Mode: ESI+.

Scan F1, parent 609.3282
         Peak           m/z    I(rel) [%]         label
            1      124.0753             6    C7H10NO+
            2      164.0694             2
            3      180.1012           100  C10H14NO2+
            4      181.1040            12
            5      182.0804             5   C9H12NO3+
            6      287.1387             2
            7      301.1534             2
            8      303.1692            51 C17H23N2O3+
            9      304.1742            12
           10      317.1482             4
           11      427.2168             3
           12      484.2444             5  C31H34NO4+
           13      525.1744             3
-> C33H45N4O7+; most likely C33H44N4O7 as [M+H]+. No structure assigned. RT 271 s.
Ranked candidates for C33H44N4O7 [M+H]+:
0.30 CCC1=C(C)C(Cc2[nH]c(Cc3[nH]c(CC4NC(=O)C(C)=C4CCO)c(C)c3CCC(=O)O)c(CCC(=O)O)c2C)NC1=O
0.04 CC=C1C(=O)NC(Cc2[nH]c(Cc3[nH]c(=CC4NC(=O)C(C)C4CC)c(=CO)c3CCC(=O)O)c(CCC(=O)O)c2C)C1C
0.04 CCC1C(=O)NC(Cc2[nH]c(Cc3[nH]c(C=C4NC(=O)C(C)C4CC)c(C)c3CCC(=O)O)c(CCC(=O)O)c2C)C1=CO
0.62 other

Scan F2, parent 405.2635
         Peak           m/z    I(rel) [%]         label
            1      107.0863            15
            2      133.1006            13     C10H13+
            3      147.1156            16     C11H15+
            4      157.0996            18     C12H13+
            5      159.1156            18     C12H15+
            6      173.0949            20    C12H13O+
            7      197.1325            16     C15H17+
            8      225.1267            17
            9      305.2272            19
           10      323.2362            53 C23H31O+ loss of CH6O4
           11      324.2401            19
           12      341.2453            34 C23H33O2+ loss of CH2O2 + H2O
           13      351.2325            65
           14      352.2326            20
           15      369.2413           100 C24H33O3+ loss of 2 H2O
           16      370.2464            23
           17      387.2520            26 C24H35O4+ loss of H2O
           18      405.2607            20 C24H37O5+ precursor
-> C24H37O5+; most likely C24H36O5 as [M+H]+. No structure assigned. Likely class: Steroids and steroid derivatives. RT 276 s.
Ranked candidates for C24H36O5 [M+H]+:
0.09 7beta-hydroxy-3,12-dioxo-5beta-cholan-24-oate, CC(CCC(=O)O)C1CCC2C3C(O)CC4CC(=O)CCC4(C)C3CC(=O)C12C
0.04 3alpha-Hydroxy-11,12-dioxo-5beta-cholan-24-oic Acid, CC(CCC(=O)O)C1CCC2C3CCC4CC(O)CCC4(C)C3C(=O)C(=O)C12C
0.87 other

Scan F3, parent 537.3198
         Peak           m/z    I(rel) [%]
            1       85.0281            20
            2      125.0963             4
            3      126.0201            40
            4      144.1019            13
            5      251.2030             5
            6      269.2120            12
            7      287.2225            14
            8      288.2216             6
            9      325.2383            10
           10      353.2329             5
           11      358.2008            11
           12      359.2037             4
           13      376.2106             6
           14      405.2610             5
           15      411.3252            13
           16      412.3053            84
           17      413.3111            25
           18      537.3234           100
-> Small ions: 144.1019 C7H14NO2+, 85.0281 C4H5O2+. No formula scored well. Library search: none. RT 279 s.

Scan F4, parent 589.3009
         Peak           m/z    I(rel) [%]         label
            1      299.1408             8    C22H19O+
            2      301.1530             4
            3      333.1846             6   C23H25O2+
            4      346.1933            13
            5      348.2068            14
            6      349.2046             5 C14H29N4O6+
            7      392.2002            15   C28H26NO+
            8      405.2081             6
            9      406.2108             7 C24H28N3O3+
           10      421.2385            11
           11      422.2375             6
           12      447.2094             4
           13      464.2158           100 C26H30N3O5+
           14      465.2223            79
           15      466.2289            27 C26H32N3O5+
           16      467.2382             4
           17      481.2396             4
           18      589.3003            28 C33H41N4O6+ precursor
-> C33H41N4O6+; most likely C33H40N4O6 as [M+H]+. No structure assigned. Likely class: Tetrapyrroles and derivatives. RT 280 s.
Ranked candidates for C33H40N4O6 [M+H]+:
0.13 CC=C1C(=CC2=NC(=Cc3[nH]c(CC4NC(=O)C(CC)=C4C)c(C)c3CCC(=O)O)C(CCC(=O)O)=C2C)NC(=O)C1C (in silico)
0.87 other

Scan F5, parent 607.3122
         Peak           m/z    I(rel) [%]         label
            1      148.0757            31    C9H10NO+
            2      149.0807             3
            3      166.0854           100   C9H12NO2+
            4      167.0884             9
            5      180.1005             7  C10H14NO2+
            6      273.1586            20 C16H21N2O2+
            7      274.1586             4
            8      291.1684            23 C16H23N2O3+
            9      292.1731             5
           10      303.1682             3
           11      357.1439             5 C19H21N2O5+
           12      358.1490             2
           13      482.2290             4  C31H32NO4+
-> C33H43N4O7+; most likely C33H42N4O7 as [M+H]+. No structure assigned. RT 289 s.

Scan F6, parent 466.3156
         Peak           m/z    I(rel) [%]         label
            1      158.0820            19
            2      161.1312            14     C12H17+
            3      171.1155            17     C13H15+
            4      183.1170            18
            5      199.1472            18     C15H19+
            6      209.1326            27
            7      211.1455            18
            8      213.1636            30     C16H21+
            9      227.1429            42    C16H19O+
           10      227.1759            21
           11      255.1706            13
           12      319.2410            55     C24H31+
           13      320.2436            26
           14      337.2522           100    C24H33O+
           15      338.2578            28
           16      339.2602            14
           17      412.2850            84
           18      413.2903            39
-> Likely glycocholic acid, CC(CCC(=O)NCC(=O)O)C1CCC2C3C(O)CC4CC(O)CCC4(C)C3CC(O)C12C (C26H43NO6, [M+H]+). Likely class: Steroids and steroid derivatives. RT 291 s.
Ranked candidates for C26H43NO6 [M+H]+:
0.87 glycocholic acid, CC(CCC(=O)NCC(=O)O)C1CCC2C3C(O)CC4CC(O)CCC4(C)C3CC(O)C12C
0.13 other

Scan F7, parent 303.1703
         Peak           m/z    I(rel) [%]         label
            1      124.0767             7
            2      148.0739             8
            3      166.0871            12
            4      213.0993             8
            5      214.1097             5
            6      215.1161            15 C13H15N2O+ loss of C4H8O2
            7      215.1530             7 C14H19N2+ loss of C3H4O3
            8      228.1207             6
            9      229.1315             7 C14H17N2O+ loss of C3H6O2
           10      230.1398            12 C14H18N2O+•
           11      243.1485           100 C15H19N2O+ loss of C2H4O2
           12      244.1498            16
           13      257.1006             4
           14      266.2116             8
           15      267.2111             5
           16      284.2224             5
           17      286.1412             5 C17H20NO3+ loss of NH3
           18      303.1695            31 C17H23N2O3+ precursor
-> [M+H]+ of C17H22N2O3; a weak lead is CCC1=C(C)C(=O)NC1=Cc1[nH]c(C)c(CCC(=O)O)c1C or something close to it. Likely class: Tetrapyrroles and derivatives. A better scan would help confirm this. RT 291 s.
Ranked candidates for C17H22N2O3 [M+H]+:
0.26 CCC1=C(C)C(=O)NC1=Cc1[nH]c(C)c(CCC(=O)O)c1C
0.04 CCC1=C(CC)C(=Cc2[nH]cc(CCC(=O)O)c2C)NC1=O
0.04 CCC1=C(C)C(=O)NC1=Cc1cc(C)c(CCCC(=O)O)[nH]1
0.66 other

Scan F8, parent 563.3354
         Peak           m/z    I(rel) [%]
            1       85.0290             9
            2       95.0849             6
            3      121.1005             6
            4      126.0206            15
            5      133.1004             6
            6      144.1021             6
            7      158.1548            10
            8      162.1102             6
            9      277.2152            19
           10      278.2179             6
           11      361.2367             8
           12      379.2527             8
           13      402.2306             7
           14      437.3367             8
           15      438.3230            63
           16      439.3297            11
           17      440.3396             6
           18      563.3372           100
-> Small ions: 144.1021 C7H14NO2+, 133.1004 C10H13+, 121.1005 C9H13+, 95.0849 C7H11+. No formula scored well. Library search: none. RT 296 s.

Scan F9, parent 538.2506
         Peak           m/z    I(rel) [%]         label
            1      292.9556             3
            2      502.2274            16 C30H30F2N3O2+ loss of 2 H2O
            3      503.2347             7 C30H31F2N3O2+•
            4      504.2842             4
            5      520.2386            24 C30H32F2N3O3+ loss of H2O
            6      521.2432             3
            7      522.2382             3
            8      538.2516           100 C30H34F2N3O4+ precursor
-> Best ion formula, uncertain: C30H34F2N3O4+. A better scan would help confirm this. RT 304 s.
Ranked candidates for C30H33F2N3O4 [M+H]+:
0.26 CC(C)(O)c1ccc(CN2CCC(c3ccc4ncc(C5CCC(=O)NC5=O)cc4c3F)C(C)(O)C2)cc1F
0.06 Cc1cccc(C(F)F)c1Oc1ccc(C(C)(C)O)cc1-c1cn(C)c(=O)c2[nH]c(C(=O)NC(C)(C)C)cc12
0.03 Cc1cc(F)cc(C)c1Oc1ccc(C(C)(O)CF)cc1-c1cn(C)c(=O)c2[nH]c(C(=O)NC(C)(C)C)cc12
0.65 other

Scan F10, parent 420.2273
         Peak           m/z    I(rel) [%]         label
            1      124.0397             3
            2      130.0645            16      C9H8N+
            3      145.1010             3
            4      166.0851            43   C9H12NO2+
            5      167.0872             3
            6      180.1026             8
            7      201.1654             3
            8      235.1246             4
            9      280.1176             3
           10      295.1428           100 C18H19N2O2+
           11      296.1468            20
           12      379.1791             2
-> Best ion formula, uncertain: C25H30N3O3+. RT 306 s.

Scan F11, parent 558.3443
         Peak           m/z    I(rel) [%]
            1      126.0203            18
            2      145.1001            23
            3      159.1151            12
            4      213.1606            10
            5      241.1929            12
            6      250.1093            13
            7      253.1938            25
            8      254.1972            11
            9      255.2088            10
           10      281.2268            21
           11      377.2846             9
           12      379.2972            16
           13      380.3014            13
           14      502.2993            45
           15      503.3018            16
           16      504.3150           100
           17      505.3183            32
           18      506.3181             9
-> The ion is C29H52NO7S+. A better scan would help confirm this. RT 310 s.

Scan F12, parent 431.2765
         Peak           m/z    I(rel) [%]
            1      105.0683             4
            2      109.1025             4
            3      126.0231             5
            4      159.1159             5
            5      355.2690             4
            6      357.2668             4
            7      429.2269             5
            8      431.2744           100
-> The ion is C24H40NaO5+. A better scan would help confirm this. RT 317 s.

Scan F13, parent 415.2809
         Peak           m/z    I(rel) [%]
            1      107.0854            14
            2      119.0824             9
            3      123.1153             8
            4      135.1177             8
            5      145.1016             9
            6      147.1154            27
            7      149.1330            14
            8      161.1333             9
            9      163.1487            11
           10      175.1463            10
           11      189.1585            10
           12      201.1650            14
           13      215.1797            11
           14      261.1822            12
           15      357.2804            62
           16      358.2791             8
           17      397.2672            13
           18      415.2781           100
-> Best ion formula, uncertain: C24H40NaO4+. A better scan would help confirm this. RT 339 s.

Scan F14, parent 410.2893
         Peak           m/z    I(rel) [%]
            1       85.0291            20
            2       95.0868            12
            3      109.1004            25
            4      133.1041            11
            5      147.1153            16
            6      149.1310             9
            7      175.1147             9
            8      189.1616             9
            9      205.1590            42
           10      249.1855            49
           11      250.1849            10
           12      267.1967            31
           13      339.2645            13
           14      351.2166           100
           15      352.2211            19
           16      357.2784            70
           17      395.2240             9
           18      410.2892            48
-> The ion is C23H40NO5+. A better scan would help confirm this. RT 340 s.

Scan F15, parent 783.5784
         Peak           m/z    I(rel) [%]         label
            1      175.1456             2
            2      195.1383             4
            3      215.1797             3
            4      221.1510             3
            5      247.1699             2
            6      319.2425             3
            7      321.2575             3
            8      337.2516            22    C24H33O+
            9      338.2548             6
           10      339.2675            10    C24H35O+
           11      355.2629            72   C24H35O2+
           12      356.2658            20
           13      357.2783           100   C24H37O2+
           14      358.2823            25
           15      359.2839             2
           16      373.2731            35   C24H37O3+
           17      374.2770            11
           18      375.2825             3
-> [M+H]+ of C48H78O8; a weak lead is CC(CCC(=O)O)C1CCC2C3C(O)CC4CC(OC(=O)CCC(C)C5CCC6C7C(O)CC8CC(O)CCC8(C)C7CC(O)C56C)CCC4(C)C3CCC12C or something close to it. RT 366 s.
Ranked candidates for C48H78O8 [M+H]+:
0.38 CC(CCC(=O)O)C1CCC2C3C(O)CC4CC(OC(=O)CCC(C)C5CCC6C7C(O)CC8CC(O)CCC8(C)C7CC(O)C56C)CCC4(C)C3CCC12C
0.10 CC(CCC(=O)OC1CCC2(C)C(C1)CC(O)C1C2CC(O)C2(C)C(C(C)CCC(=O)O)CCC12)C1CCC2C3CCC4CC(O)CCC4(C)C3CC(O)C12C
0.07 CC(CCC(=O)OC1CCC2(C)C(C1)CC(O)C1C2CC(O)C2(C)C(C(C)CCC(=O)O)CCC12)C1CCC2C3C(O)CC4CC(O)CCC4(C)C3CCC12C
0.45 other

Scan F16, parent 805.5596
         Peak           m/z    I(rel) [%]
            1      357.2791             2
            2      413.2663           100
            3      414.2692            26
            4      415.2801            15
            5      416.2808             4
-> [M+Na]+ of C48H78O8; a weak lead is CC(CCC(=O)O)C1CCC2C3C(O)CC4CC(OC(=O)CCC(C)C5CCC6C7C(O)CC8CC(O)CCC8(C)C7CC(O)C56C)CCC4(C)C3CCC12C or something close to it. This ion alone may not settle the call. RT 366 s.

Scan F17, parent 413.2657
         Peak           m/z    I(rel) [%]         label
            1      105.0699            12       C8H9+
            2      107.0858            10      C8H11+
            3      119.0865            10
            4      133.1005            15     C10H13+
            5      135.1147            13
            6      145.0999            26     C11H13+
            7      147.1154            11     C11H15+
            8      159.1143            14
            9      171.1133             9
           10      173.1336            20
           11      213.1630            19     C16H21+
           12      227.1774            20     C17H23+
           13      303.2291            13
           14      355.2610            13 C24H35O2+ loss of H3NaO2
           15      357.2744            10 C22H38NaO2+ loss of C2O2
           16      397.3090            90
           17      398.3135            13
           18      413.2654           100 C24H38NaO4+ precursor
-> C24H38NaO4+; most likely C24H38O4 as [M+Na]+. No structure assigned. RT 366 s.
Ranked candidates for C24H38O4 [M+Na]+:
0.29 Apocholic acid, CC(CCC(=O)O)C1CCC2=C3CCC4CC(O)CCC4(C)C3CC(O)C21C
0.05 7alpha,12alpha-Dihydroxy-5beta-chol-2-en-24-oic Acid, CC(CCC(=O)O)C1CCC2C3C(O)CC4CC=CCC4(C)C3CC(O)C12C
0.66 other

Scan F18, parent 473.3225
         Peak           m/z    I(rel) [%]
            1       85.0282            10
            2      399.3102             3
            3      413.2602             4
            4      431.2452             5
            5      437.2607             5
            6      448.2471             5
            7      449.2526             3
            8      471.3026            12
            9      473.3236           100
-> Best ion formula, uncertain: C27H46NaO5+. RT 368 s.

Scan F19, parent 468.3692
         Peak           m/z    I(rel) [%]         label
            1       85.0276             9     C4H5O2+
            2      109.1003             5      C8H13+
            3      145.1011            13     C11H13+
            4      159.1164             9     C12H15+
            5      215.1745             8
            6      227.1832            10
            7      289.2185             6
            8      301.2141             5
            9      315.2297             6
           10      397.3077           100 C27H41O2+ loss of H9NO3
           11      398.3156            32  C27H42O2+•
           12      399.3205            10
           13      413.3067            11
           14      415.3232            16
           15      431.2407             7
-> Likely trihydroxycholestanoic acid, CC(CCCC(C)C1CCC2C3C(O)CC4CC(O)CCC4(C)C3CC(O)C12C)C(=O)O or a close isomer (C27H46O5, [M+NH4]+). Likely class: Steroids and steroid derivatives. RT 370 s.
Ranked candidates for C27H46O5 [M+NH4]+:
0.28 trihydroxycholestanoic acid, CC(CCCC(C)C1CCC2C3C(O)CC4CC(O)CCC4(C)C3CC(O)C12C)C(=O)O
0.11 CCCC1C(O)C2C(CC(O)C3(C)C(C(C)CCC(=O)O)CCC23)C2(C)CCC(O)CC12
0.06 1beta,3alpha,7alpha-trihydroxy-5beta-cholestan-26-oic acid, CC(CCCC(C)C1CCC2C3C(O)CC4CC(O)CC(O)C4(C)C3CCC12C)C(=O)O
0.05 CC(CCCC(C)C1CC(O)C2C3C(O)CC4CC(O)CCC4(C)C3CCC12C)C(=O)O
0.05 3alpha,7alpha,24-trihydroxy-5beta-cholestan-26-oic acid, CC(CCC(O)C(C)C(=O)O)C1CCC2C3C(O)CC4CC(O)CCC4(C)C3CCC12C
0.45 other

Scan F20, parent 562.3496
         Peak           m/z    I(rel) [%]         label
            1      162.9186             3
            2      166.0851             3   C9H12NO2+
            3      188.0669            13 C9H11NNaO2+
            4      397.2681             7 C24H38NaO3+
            5      455.2704             3
            6      544.3324             3
            7      545.3369             3
            8      560.3197             3
            9      562.3507           100 C33H49NNaO5+ precursor
-> Likely Phe-DCA, CC(CCC(=O)NC(Cc1ccccc1)C(=O)O)C1CCC2C3CCC4CC(O)CCC4(C)C3CC(O)C12C or a close isomer (C33H49NO5, [M+Na]+). Likely class: Steroids and steroid derivatives. RT 381 s.
Ranked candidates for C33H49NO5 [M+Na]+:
0.18 Phe-DCA, CC(CCC(=O)NC(Cc1ccccc1)C(=O)O)C1CCC2C3CCC4CC(O)CCC4(C)C3CC(O)C12C
0.04 CC(CCC(=O)NC(Cc1ccccc1)C(=O)O)C1CCC2C3C(O)CC4CCCCC4(C)C3CC(O)C12C (in silico)
0.78 other

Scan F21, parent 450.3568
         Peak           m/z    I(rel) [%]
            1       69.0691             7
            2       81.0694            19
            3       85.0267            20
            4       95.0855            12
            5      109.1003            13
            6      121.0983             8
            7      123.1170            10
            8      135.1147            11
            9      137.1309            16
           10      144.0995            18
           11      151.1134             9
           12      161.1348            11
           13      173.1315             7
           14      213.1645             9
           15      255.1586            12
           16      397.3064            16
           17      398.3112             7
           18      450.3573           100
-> The ion is C27H48NO4+. A better scan would help confirm this. RT 397 s.

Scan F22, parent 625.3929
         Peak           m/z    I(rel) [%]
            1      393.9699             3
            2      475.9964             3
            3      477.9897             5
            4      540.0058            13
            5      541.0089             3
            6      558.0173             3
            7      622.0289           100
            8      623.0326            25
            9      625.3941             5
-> Best ion formula, uncertain: C34H57O10+. The call may need more than this one scan. Some main peaks are unassigned, so the spectrum may be mixed. RT 406 s.

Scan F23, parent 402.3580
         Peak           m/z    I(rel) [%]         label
            1       85.0301             9
            2      117.9609             5
            3      119.0889             4
            4      147.1154             5     C11H15+
            5      283.2614           100   C18H35O2+
            6      284.2665            22
            7      311.2908             5
            8      312.2774             5
            9      400.3468             5
           10      402.3622            10
-> The ion is C23H48NO4+. A better scan would help confirm this. RT 407 s.

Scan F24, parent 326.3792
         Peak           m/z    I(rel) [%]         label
            1       95.0838             5
            2      186.2211            15    C12H28N+
            3      326.3766           100 C22H48N+ precursor
-> [M]+ of C22H48N; a weak lead is Didecyl-dimethylammonium, CCCCCCCCCC[N+](C)(C)CCCCCCCCCC or something close to it. A better scan would help confirm this. RT 439 s.
Ranked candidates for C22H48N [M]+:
0.61 Didecyl-dimethylammonium, CCCCCCCCCC[N+](C)(C)CCCCCCCCCC
0.39 other

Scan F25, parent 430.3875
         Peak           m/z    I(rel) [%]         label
            1      165.0900            15   C10H13O2+
            2      311.2939           100   C20H39O2+
            3      312.2963            17
            4      313.2990             4
            5      428.3680             5
            6      430.3908            10 C25H52NO4+ precursor
-> The ion is C25H52NO4+. A better scan would help confirm this. RT 444 s.

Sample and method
Species: Acinonyx jubatus
MS platform: maXis
Study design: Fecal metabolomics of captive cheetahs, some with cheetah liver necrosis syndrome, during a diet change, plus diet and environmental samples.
Health: healthy
Material: feces
Data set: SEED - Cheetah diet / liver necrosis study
